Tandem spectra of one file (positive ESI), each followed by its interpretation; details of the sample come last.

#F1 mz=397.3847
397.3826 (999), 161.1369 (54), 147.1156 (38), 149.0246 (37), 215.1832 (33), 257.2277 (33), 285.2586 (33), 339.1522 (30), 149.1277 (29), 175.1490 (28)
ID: Best ion formula, uncertain: C29H49+. A better scan would help confirm this. tR 11.3 min.

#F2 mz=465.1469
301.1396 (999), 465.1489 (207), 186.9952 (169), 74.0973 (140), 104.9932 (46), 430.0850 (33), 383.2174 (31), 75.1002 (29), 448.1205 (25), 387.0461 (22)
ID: Fragments with one fitting formula: 74.0973 C4H12N+. Candidate ion formulas, none certain: C16H25N4O12+, score 0.38. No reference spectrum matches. tR 11.6 min.

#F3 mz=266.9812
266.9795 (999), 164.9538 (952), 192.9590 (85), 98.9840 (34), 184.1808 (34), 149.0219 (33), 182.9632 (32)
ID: Reads as inorganic or metal-containing ion. Confidence 0.80. tR 11.7 min.

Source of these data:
This injection: run type: pooled QC
Data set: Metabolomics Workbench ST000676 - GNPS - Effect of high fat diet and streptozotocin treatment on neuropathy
